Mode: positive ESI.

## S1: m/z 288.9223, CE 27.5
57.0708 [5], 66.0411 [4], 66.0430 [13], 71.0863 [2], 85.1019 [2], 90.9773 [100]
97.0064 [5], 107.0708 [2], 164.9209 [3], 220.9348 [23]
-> Likely inorganic or metal-containing ion. This scan alone may not settle the call. RT = 3.8 min

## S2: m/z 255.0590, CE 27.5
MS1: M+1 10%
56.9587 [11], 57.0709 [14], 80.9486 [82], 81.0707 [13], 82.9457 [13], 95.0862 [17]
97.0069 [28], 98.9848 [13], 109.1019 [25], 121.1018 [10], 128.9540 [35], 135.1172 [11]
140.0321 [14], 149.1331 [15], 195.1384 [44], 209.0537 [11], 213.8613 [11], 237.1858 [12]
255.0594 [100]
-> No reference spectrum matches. No formula scored well. Neutral losses: CH2O2 to 209.0537. RT = 3.8 min

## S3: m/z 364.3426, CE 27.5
57.0708 [17] (C4H9+), 73.0292 [21] (C3H5O2+), 80.9486 [23], 82.9455 [9], 89.0604 [58], 90.9773 [41]
97.0087 [19], 107.0705 [7] (C4H11O3+), 117.0551 [32] (C5H9O3+), 133.0862 [19], 151.0969 [100] (C6H15O4+), 164.9209 [46]
192.8755 [8], 207.2073 [8], 252.0506 [16], 268.0302 [8], 306.8525 [43], 352.7126 [7]
-> Tentatively 2-[2-(2-tetradecoxyethoxy)ethoxy]ethanol, CCCCCCCCCCCCCCOCCOCCOCCO or a related isomer (C20H42O4, [M+NH4]+). The spectrum may be mixed. RT = 3.8 min.
Candidates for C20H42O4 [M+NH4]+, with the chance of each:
2-[2-(2-tetradecoxyethoxy)ethoxy]ethanol, CCCCCCCCCCCCCCOCCOCCOCCO (58%)
other (42%)

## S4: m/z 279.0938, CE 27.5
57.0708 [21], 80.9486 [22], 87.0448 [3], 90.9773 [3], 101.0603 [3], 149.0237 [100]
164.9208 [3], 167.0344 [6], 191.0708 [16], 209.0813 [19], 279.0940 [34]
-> Tentative composition C18H16OP+. This spectrum alone may not be enough to confirm it. Some main peaks are unassigned, so the spectrum may be mixed. The spectrum may be mixed. RT = 3.8 min

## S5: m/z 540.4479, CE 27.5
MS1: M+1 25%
57.9642 [9], 65.9667 [7], 73.0292 [11] (C3H5O2+), 78.9820 [8], 80.1076 [8], 80.9486 [17]
89.0604 [83], 97.0067 [26], 99.9039 [8], 117.1174 [9], 119.0192 [8], 133.0862 [100]
149.1177 [13] (C7H17O3+), 177.1125 [23], 199.0599 [8], 220.9347 [17], 232.2924 [8], 239.1501 [9] (C10H23O6+)
278.8937 [14], 323.9664 [10], 327.2010 [14], 344.0192 [11]
-> Tentatively CCCCCCCCCCCCCCOCCOCCOCCOCCOCCOCCOCCO or a related isomer (C28H58O8, [M+NH4]+). Likely class: Organooxygen compounds. This scan alone may not settle the call. RT = 3.8 min.
Candidates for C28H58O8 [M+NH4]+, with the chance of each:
CCCCCCCCCCCCCCOCCOCCOCCOCCOCCOCCOCCO (56%)
other (44%)

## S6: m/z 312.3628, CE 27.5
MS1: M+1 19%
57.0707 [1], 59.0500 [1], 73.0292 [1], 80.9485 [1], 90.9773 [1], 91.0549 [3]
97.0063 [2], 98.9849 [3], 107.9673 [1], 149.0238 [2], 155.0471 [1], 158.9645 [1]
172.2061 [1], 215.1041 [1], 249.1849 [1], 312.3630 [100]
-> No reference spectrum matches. No formula scored well. Small ions: 172.2061 C11H26N+, 91.0549 C7H7+, 73.0292 C3H5O2+. Commonly read as 91.0549 (benzyl or tropylium), though other structures fit. RT = 3.8 min

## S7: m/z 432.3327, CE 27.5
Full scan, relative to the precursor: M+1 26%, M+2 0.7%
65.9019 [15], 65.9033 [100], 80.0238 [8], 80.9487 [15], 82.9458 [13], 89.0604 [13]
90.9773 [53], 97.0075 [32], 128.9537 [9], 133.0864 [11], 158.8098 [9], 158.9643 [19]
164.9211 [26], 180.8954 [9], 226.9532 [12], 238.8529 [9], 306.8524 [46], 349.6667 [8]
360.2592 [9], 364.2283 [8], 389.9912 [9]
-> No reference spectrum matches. No formula scored well. Small ions: 133.0864 C6H13O3+, 89.0604 C4H9O2+. RT = 3.8 min

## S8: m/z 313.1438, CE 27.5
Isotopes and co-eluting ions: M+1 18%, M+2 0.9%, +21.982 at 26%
57.0707 [4], 59.0500 [3], 66.0741 [11], 80.9485 [4], 91.0549 [100] (C7H7+), 97.0082 [3]
149.0236 [33] (C8H5O3+ (C11H16O lost)), 159.0208 [13], 191.0708 [4], 209.0815 [5] (C11H13O4+ (C8H8 lost)), 215.0835 [9], 275.1414 [5]
-> [M+H]+ of C19H20O4; probably Benzyl butyl phthalate, CCCCOC(=O)c1ccccc1C(=O)OCc1ccccc1 or a near isomer. Likely class: Benzene and substituted derivatives. RT = 3.8 min.
Candidates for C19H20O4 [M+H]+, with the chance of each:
Benzyl butyl phthalate, CCCCOC(=O)c1ccccc1C(=O)OCc1ccccc1 (83%)
other (17%)

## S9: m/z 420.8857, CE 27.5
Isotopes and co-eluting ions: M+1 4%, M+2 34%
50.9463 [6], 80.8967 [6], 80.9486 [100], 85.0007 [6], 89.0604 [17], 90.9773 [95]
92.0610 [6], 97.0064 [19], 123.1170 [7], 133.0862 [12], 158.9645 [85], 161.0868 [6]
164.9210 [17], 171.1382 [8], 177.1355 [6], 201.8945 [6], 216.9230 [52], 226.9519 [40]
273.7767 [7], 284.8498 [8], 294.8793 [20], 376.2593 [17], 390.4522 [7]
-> Likely inorganic or metal-containing ion. RT = 3.9 min

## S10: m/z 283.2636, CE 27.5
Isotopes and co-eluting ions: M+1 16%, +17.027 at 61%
57.0708 [11] (C4H9+), 67.0550 [9] (C5H7+), 69.0707 [16] (C5H9+), 71.0500 [7] (C4H7O+), 71.0861 [7] (C5H11+), 80.9485 [14]
81.0706 [25] (C6H9+), 83.0862 [27] (C6H11+), 89.0603 [23], 93.0704 [12] (C7H9+ (C11H26O2 lost)), 95.0862 [35] (C7H11+ (C11H24O2 lost)), 97.0079 [20]
97.1017 [17] (C7H13+ (C11H22O2 lost)), 103.0764 [5] (C5H11O2+ (C13H24 lost)), 109.1016 [24] (C8H13+ (C10H22O2 lost)), 112.0396 [6], 114.9618 [20], 121.1015 [12] (C9H13+ (C9H22O2 lost))
123.1171 [10] (C9H15+ (C9H20O2 lost)), 130.9653 [6], 133.0866 [6], 135.1171 [17] (C10H15+ (C8H20O2 lost)), 147.9985 [11], 163.1487 [8]
164.9209 [76], 171.0244 [21], 224.2801 [6], 283.2636 [100] (C18H35O2+ (precursor))
-> Likely formula C18H34O2 ([M+H]+, ion C18H35O2+). RT = 3.9 min

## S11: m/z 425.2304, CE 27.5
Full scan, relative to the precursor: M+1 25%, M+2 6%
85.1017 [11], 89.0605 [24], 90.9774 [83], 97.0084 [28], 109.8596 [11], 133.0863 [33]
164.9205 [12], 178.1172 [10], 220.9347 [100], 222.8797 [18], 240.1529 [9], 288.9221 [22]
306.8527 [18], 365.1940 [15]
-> Ion formula C21H38KO6+; adduct and structure open. This ion alone may not settle the call. Some main peaks are unassigned, so the spectrum may be mixed. RT = 3.9 min

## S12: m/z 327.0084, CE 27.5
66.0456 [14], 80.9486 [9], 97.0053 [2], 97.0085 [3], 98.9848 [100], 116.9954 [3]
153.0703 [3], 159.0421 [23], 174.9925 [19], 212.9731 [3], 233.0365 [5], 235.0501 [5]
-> Tentative composition C9H19Cl3O4P+. The spectrum may be mixed. RT = 3.9 min

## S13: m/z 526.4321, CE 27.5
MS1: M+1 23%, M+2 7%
58.9218 [5], 73.9057 [4], 80.0257 [4], 80.9486 [12], 87.0446 [6] (C4H7O2+), 87.0812 [8] (C5H11O+)
89.0604 [100], 95.0322 [4], 97.0064 [15], 98.0052 [5], 107.0708 [6] (C4H11O3+), 121.0655 [6] (C8H9O+)
125.1226 [5], 128.9542 [7], 133.0862 [98], 137.9346 [5], 139.0861 [5], 149.1176 [16] (C7H17O3+)
161.1324 [5] (C12H17+), 167.8882 [6], 177.1131 [27], 190.9961 [6], 327.2016 [13] (C14H31O8+ (C13H29N lost)), 334.0715 [5]
362.8246 [5], 365.0979 [6], 379.8341 [5]
-> Likely formula C27H56O8 ([M+NH4]+, ion C27H60NO8+). Likely class: Organooxygen compounds. RT = 3.9 min.
Candidates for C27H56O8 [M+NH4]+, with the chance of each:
CCCCCCCCCCCCCOCCOCCOCCOCCOCCOCCOCCO (27%)
CC(C)CCCCCCCCCCOCCOCCOCCOCCOCCOCCOCCO (7%)
CCCCCCCCCCCC(C)OCCOCCOCCOCCOCCOCCOCCO (in silico) (4%)
other (62%)

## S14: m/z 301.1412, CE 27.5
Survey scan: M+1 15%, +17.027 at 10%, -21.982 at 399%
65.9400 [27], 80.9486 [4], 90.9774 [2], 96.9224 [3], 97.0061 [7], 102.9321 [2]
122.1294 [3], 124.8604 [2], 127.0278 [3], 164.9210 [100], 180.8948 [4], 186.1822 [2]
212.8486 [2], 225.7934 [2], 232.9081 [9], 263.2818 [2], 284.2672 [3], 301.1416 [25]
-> Ion formula C16H22NaO4+; adduct and structure open. This ion alone may not settle the call. Some main peaks are unassigned, so the spectrum may be mixed. RT = 3.9 min

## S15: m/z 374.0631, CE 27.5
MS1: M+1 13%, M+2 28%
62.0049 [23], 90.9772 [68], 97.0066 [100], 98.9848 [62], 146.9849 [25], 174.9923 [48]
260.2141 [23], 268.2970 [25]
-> Likely inorganic or metal-containing ion. This scan alone may not settle the call. RT = 3.9 min

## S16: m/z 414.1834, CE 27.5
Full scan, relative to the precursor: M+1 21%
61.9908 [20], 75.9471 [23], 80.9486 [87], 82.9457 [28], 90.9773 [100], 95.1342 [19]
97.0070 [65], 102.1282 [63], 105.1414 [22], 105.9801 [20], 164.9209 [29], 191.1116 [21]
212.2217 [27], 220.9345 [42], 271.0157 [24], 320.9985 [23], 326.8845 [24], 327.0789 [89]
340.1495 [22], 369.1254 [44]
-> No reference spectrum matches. No formula scored well. Neutral losses: C2H7N to 369.1254. Small ions: 102.1282 C6H16N+. RT = 3.9 min

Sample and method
Organism: Homo sapiens
Mass spectrometer: Thermo Q Exactive Orbitrap
Sample metadata: time: day 19; material: Adipocyte spheroids; strain: TERT-hWA; method: hexane phase; reversed phase C18; positive mode; treatment: adipogenic differentiation cocktail; extract: hexane phase
Study: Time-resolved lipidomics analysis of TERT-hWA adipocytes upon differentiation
